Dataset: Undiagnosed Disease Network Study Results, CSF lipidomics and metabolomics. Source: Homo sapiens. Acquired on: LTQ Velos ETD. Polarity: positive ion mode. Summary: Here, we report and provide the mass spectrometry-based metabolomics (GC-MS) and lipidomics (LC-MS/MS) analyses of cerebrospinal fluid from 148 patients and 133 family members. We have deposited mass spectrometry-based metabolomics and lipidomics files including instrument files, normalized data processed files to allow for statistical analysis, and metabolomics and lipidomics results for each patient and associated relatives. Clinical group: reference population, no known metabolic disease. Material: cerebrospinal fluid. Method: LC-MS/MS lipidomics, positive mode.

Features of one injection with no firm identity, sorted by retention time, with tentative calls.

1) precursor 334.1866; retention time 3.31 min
95.0855 26 C7H11+
97.0648 100 C6H9O+
99.0440 66 C5H7O2+
101.0597 40 C5H9O2+
109.0649 26 C7H9O+
111.0442 27 C6H7O2+
111.0806 37 C7H11O+
113.0599 67 C6H9O2+
115.0755 73 C6H11O2+
116.0529 15
123.0806 43 C8H11O+
131.0708 55 C6H11O3+
139.0755 18 C8H11O2+ (C7H17NO5 lost)
141.0559 27
149.0583 30
169.0863 49 C9H13O3+ (C6H15NO4 lost)
175.8011 15
179.0628 16
192.2424 13
296.1985 25
299.8987 17
315.3404 19
316.2031 39
Annotation: C15H28NO7+; most likely C15H24O7 as [M+NH4]+. No structure assigned.

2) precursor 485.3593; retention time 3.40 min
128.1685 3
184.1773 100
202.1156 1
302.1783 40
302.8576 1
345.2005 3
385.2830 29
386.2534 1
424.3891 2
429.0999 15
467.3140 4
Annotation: Ion formula C26H49N2O6+; adduct and structure open. A better scan would help confirm this. Much of the strong signal is not assigned to this ion.

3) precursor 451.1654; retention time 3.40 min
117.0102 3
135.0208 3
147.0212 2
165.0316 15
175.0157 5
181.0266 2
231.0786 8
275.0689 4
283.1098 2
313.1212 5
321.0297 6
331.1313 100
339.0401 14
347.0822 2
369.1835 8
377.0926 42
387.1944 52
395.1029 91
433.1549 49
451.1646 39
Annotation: Losses from the precursor: H2O to 433.1549, C4H8 to 395.1029. Formula candidates: C19H33O8P2+ 0.56. If right, neutral C19H32O8P2, [M+H]+. If C19H33O8P2+: fragments: 433.1549 C19H31O7P2+, 395.1029 C15H25O8P2+, 377.0926 C15H23O7P2+, 369.1835 C19H30O5P+, 339.0401 C11H17O8P2+, 321.0297 C11H15O7P2+, 313.1212 C15H22O5P+, 231.0786 C10H16O4P+, 175.0157 C6H8O4P+, 165.0316 C5H10O4P+. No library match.

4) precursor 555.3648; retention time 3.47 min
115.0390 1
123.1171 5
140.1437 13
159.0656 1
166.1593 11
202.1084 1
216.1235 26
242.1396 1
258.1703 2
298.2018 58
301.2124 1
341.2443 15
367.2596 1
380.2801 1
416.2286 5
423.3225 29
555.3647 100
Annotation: Losses from the precursor: C5H8O4 to 423.3225. Formula candidates: C29H51N2O8+ 0.73. If C29H51N2O8+: main product ions: 423.3225 C24H43N2O4+, 416.2286 C20H34NO8+, 341.2443 C18H33N2O4+, 298.2018 C16H28NO4+, 216.1235 C10H18NO4+, 166.1593 C11H20N+, 140.1437 C9H18N+, 123.1171 C9H15+. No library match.

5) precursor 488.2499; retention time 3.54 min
102.0914 2
115.0392 3
123.1171 31 C9H15+
159.0657 6 C7H11O4+
173.0449 3
176.0924 5 C7H14NO4+
184.1703 1
216.1237 98 C10H18NO4+
217.0710 5 C9H13O6+
234.0979 6 C9H16NO6+
242.1395 5 C12H20NO4+
274.1292 100 C12H20NO6+
298.2020 2
300.1449 5 C14H22NO6+ (C9H16O4 lost)
356.2070 1
488.2501 35 precursor
Annotation: Tentative composition C23H38NO10+.

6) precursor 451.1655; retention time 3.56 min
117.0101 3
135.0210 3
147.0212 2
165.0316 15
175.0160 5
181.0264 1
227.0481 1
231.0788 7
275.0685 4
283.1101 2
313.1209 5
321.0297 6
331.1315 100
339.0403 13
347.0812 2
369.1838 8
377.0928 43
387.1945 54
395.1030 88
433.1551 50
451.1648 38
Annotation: Losses from the precursor: H2O to 433.1551, C4H8 to 395.1030. Formula candidates: C19H33O8P2+ 0.52. If right, neutral C19H32O8P2, [M+H]+. If C19H33O8P2+: fragments: 433.1551 C19H31O7P2+, 395.1030 C15H25O8P2+, 377.0928 C15H23O7P2+, 369.1838 C19H30O5P+, 339.0403 C11H17O8P2+, 321.0297 C11H15O7P2+, 313.1209 C15H22O5P+, 231.0788 C10H16O4P+, 175.0160 C6H8O4P+, 165.0316 C5H10O4P+. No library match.

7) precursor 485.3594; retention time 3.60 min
128.0617 2
184.1340 100 C10H18NO2+
185.2023 3
295.1902 2
297.0816 2
302.1621 6
303.2657 2
325.1447 2
353.1922 3
355.1890 3
385.1796 12
386.3706 2
395.1973 2
397.2233 3
403.2331 3
405.2182 17
421.2662 3
425.2590 6
426.1595 2
427.1698 6
429.0389 26
430.0535 3
439.3927 2
441.1187 2
449.3487 2
453.1791 2
467.1526 13
468.3461 10
Annotation: Tentative composition C26H49N2O6+.

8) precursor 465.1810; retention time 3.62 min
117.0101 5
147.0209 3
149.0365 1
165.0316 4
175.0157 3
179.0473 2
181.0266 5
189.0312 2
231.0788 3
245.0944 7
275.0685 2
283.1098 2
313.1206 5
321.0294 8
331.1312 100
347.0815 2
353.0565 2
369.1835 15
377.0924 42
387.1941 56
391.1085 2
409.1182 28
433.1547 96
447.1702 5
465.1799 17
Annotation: Losses from the precursor: CH4O to 433.1547, C4H8 to 409.1182. Formula candidates: C20H35O8P2+ 0.60. If right, neutral C20H34O8P2, [M+H]+. If C20H35O8P2+: assigned ions: 447.1702 C20H33O7P2+, 433.1547 C19H31O7P2+, 409.1182 C16H27O8P2+, 377.0924 C15H23O7P2+, 369.1835 C19H30O5P+, 321.0294 C11H15O7P2+, 313.1206 C15H22O5P+, 245.0944 C11H18O4P+, 181.0266 C5H10O5P+. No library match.

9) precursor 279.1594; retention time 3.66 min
109.1013 6 C8H13+ (C8H10O4 lost)
111.0448 4
121.1010 4
123.0808 10 C8H11O+ (C8H12O3 lost)
123.1176 3
133.0869 3
137.0964 5 C9H13O+ (C7H10O3 lost)
149.0237 100 C8H5O3+ (C8H18O lost)
149.0970 4
149.1337 3
151.1127 4
161.1328 3
173.0986 3
177.1277 4
191.1054 5
201.1288 4
219.1015 3
219.1383 5 C14H19O2+ (C2H4O2 lost)
221.1158 3
233.1174 5 C14H17O3+ (C2H6O lost)
233.1549 5 C15H21O2+ (CH2O2 lost)
237.1846 3
243.1374 5 C16H19O2+ (2 H2O lost)
261.1115 6
261.1485 10 C16H21O3+ (H2O lost)
261.1855 10
261.2229 5
279.1574 56 precursor
Annotation: C16H23O4+; most likely C16H22O4 as [M+H]+. No structure assigned.
Ranked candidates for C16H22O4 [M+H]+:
Dibutyl phthalate, CCCCOC(=O)c1ccccc1C(=O)OCCCC, p=24%
Octyl hydrogen phthalate, CCCCCCCCOC(=O)c1ccccc1C(=O)O, p=7%
Diisobutyl phthalate, CC(C)COC(=O)c1ccccc1C(=O)OCC(C)C, p=5%
MEHP, CCCCC(CC)COC(=O)c1ccccc1C(=O)O, p=4%
not listed, p=60%

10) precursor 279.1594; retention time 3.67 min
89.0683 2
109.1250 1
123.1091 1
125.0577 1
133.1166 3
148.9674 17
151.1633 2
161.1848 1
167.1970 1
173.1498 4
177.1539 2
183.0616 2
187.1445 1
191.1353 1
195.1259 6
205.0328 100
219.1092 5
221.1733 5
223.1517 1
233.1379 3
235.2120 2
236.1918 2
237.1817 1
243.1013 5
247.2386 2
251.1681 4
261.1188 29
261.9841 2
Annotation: Tentative composition C16H23O4+. Much of the strong signal is not assigned to this ion.

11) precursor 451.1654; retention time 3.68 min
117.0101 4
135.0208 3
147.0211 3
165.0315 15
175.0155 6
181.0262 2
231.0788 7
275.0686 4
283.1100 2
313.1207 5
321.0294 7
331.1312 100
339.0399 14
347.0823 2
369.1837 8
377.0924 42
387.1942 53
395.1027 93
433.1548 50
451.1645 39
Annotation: Losses from the precursor: H2O to 433.1548, C4H8 to 395.1027. Formula candidates: C19H33O8P2+ 0.60; C24H29NaO5P+ 0.09. If right, neutral C19H32O8P2, [M+H]+. If C19H33O8P2+: main product ions: 433.1548 C19H31O7P2+, 395.1027 C15H25O8P2+, 377.0924 C15H23O7P2+, 369.1837 C19H30O5P+, 339.0399 C11H17O8P2+, 321.0294 C11H15O7P2+, 313.1207 C15H22O5P+, 231.0788 C10H16O4P+, 175.0155 C6H8O4P+, 165.0315 C5H10O4P+. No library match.

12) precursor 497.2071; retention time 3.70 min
97.0049 18 CH6O3P+
101.0598 3
117.0102 3
149.0366 6 C5H10O3P+
167.0472 8 C5H12O4P+
189.0316 21 C7H10O4P+
197.0579 51 C6H14O5P+
241.0633 14 C11H14O4P+
245.0944 100 C11H18O4P+
297.1254 1
301.1571 36 C15H26O4P+ (C6H13O5P lost)
345.1465 2
361.0968 1
363.1584 2
391.1084 7
401.2099 56 C20H34O6P+ (CH5O3P lost)
409.1187 4
417.1596 2
419.2201 16
447.1710 13 C20H33O7P2+ (CH6O2 lost)
465.1807 1
479.1974 2
Annotation: Tentative composition C21H39O9P2+.

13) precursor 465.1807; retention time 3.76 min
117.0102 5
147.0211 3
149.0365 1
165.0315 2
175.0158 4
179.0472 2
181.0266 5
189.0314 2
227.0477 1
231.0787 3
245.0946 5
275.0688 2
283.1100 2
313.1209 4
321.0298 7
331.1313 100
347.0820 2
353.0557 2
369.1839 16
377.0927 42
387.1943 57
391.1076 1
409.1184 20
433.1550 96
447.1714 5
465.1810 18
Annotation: Losses from the precursor: CH4O to 433.1550, C4H8 to 409.1184. Formula candidates: C20H35O8P2+ 0.65. If right, neutral C20H34O8P2, [M+H]+. If C20H35O8P2+: fragments: 447.1714 C20H33O7P2+, 433.1550 C19H31O7P2+, 409.1184 C16H27O8P2+, 377.0927 C15H23O7P2+, 369.1839 C19H30O5P+, 321.0298 C11H15O7P2+, 313.1209 C15H22O5P+, 245.0946 C11H18O4P+, 181.0266 C5H10O5P+. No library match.

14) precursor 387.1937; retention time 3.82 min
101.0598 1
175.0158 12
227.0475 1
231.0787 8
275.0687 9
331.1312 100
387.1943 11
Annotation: Losses from the precursor: C4H8 to 331.1312. Formula candidates: C19H32O6P+ 0.55; C24H28NaO3+ 0.09. If right, neutral C19H31O6P, [M+H]+. If C19H32O6P+: peaks explained: 331.1312 C15H24O6P+, 275.0687 C11H16O6P+, 231.0787 C10H16O4P+, 175.0158 C6H8O4P+. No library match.

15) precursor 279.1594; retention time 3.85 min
95.0857 8 C7H11+ (C9H12O4 lost)
107.0853 4 C8H11+ (C8H12O4 lost)
109.1013 8 C8H13+ (C8H10O4 lost)
121.1007 5 C9H13+ (C7H10O4 lost)
123.0806 7 C8H11O+ (C8H12O3 lost)
123.1170 6 C9H15+ (C7H8O4 lost)
125.0961 5 C8H13O+ (C8H10O3 lost)
135.1172 4 C10H15+ (C6H8O4 lost)
137.0964 9 C9H13O+ (C7H10O3 lost)
139.1113 3
149.0236 100 C8H5O3+ (C8H18O lost)
149.0974 4
159.1169 4 C12H15+ (C4H8O4 lost)
173.1331 4 C13H17+ (C3H6O4 lost)
177.1273 4 C12H17O+ (C4H6O3 lost)
191.1063 5 C12H15O2+ (C4H8O2 lost)
193.1580 3
219.1008 5
219.1392 4 C14H19O2+ (C2H4O2 lost)
221.1164 4
221.1532 3
233.1527 4
243.1375 5 C16H19O2+ (2 H2O lost)
261.1080 6
261.1512 5
261.1861 8
261.2215 3
279.1580 45 precursor
Annotation: C16H23O4+; most likely C16H22O4 as [M+H]+. No structure assigned.
Ranked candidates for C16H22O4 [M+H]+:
Dibutyl phthalate, CCCCOC(=O)c1ccccc1C(=O)OCCCC, p=17%
Octyl hydrogen phthalate, CCCCCCCCOC(=O)c1ccccc1C(=O)O, p=5%
MEHP, CCCCC(CC)COC(=O)c1ccccc1C(=O)O, p=3%
not listed, p=75%

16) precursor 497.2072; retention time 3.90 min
97.0049 18 CH6O3P+
101.0598 3
117.0102 2
149.0365 6 C5H10O3P+
167.0471 8 C5H12O4P+
181.0265 1
189.0316 19 C7H10O4P+
195.0419 1
197.0579 48 C6H14O5P+
241.0632 14 C11H14O4P+
245.0944 100 C11H18O4P+
301.1570 36 C15H26O4P+ (C6H13O5P lost)
314.1243 2
345.1474 1
361.0979 1
363.1575 2
370.1868 4
371.1917 2
391.1080 7
401.2099 52 C20H34O6P+ (CH5O3P lost)
409.1183 4
417.1596 2
419.2202 15
440.1321 4
441.1349 3
447.1709 12 C20H33O7P2+ (CH6O2 lost)
465.1827 1
479.1964 2
Annotation: Tentative composition C21H39O9P2+.

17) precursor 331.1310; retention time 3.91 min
101.0598 6 C5H9O2+
145.1049 1
175.0159 64 C6H8O4P+ (C9H16O2 lost)
181.0265 2
186.0586 1
227.0476 6 C10H12O4P+ (C5H12O2 lost)
231.0788 20 C10H16O4P+ (C5H8O2 lost)
243.0790 1
275.0689 19 C11H16O6P+ (C4H8 lost)
331.1314 100 precursor
Annotation: Tentative composition C15H24O6P+.
Ranked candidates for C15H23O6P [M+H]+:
CCCCOP(=O)(OCC1(CO)COC1)Oc1ccccc1 (in silico), p=15%
not listed, p=85%

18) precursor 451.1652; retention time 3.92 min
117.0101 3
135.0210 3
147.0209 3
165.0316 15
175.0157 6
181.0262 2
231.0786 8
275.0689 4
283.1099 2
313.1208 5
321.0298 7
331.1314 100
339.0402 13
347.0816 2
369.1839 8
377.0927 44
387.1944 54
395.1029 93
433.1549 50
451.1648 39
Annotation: Losses from the precursor: H2O to 433.1549, C4H8 to 395.1029. Formula candidates: C19H33O8P2+ 0.64; C24H29NaO5P+ 0.11. If right, neutral C19H32O8P2, [M+H]+. If C19H33O8P2+: main product ions: 433.1549 C19H31O7P2+, 395.1029 C15H25O8P2+, 377.0927 C15H23O7P2+, 369.1839 C19H30O5P+, 339.0402 C11H17O8P2+, 321.0298 C11H15O7P2+, 313.1208 C15H22O5P+, 231.0786 C10H16O4P+, 175.0157 C6H8O4P+, 165.0316 C5H10O4P+. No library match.

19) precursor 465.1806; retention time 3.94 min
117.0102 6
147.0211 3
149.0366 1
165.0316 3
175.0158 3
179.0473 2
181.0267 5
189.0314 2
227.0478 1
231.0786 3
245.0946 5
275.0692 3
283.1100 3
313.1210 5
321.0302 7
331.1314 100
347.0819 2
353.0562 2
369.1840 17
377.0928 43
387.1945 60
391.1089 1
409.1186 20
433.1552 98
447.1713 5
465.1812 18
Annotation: Losses from the precursor: CH4O to 433.1552, C4H8 to 409.1186. Formula candidates: C20H35O8P2+ 0.61. If right, neutral C20H34O8P2, [M+H]+. If C20H35O8P2+: peaks explained: 447.1713 C20H33O7P2+, 433.1552 C19H31O7P2+, 409.1186 C16H27O8P2+, 377.0928 C15H23O7P2+, 369.1840 C19H30O5P+, 321.0302 C11H15O7P2+, 313.1210 C15H22O5P+, 245.0946 C11H18O4P+, 181.0267 C5H10O5P+. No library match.
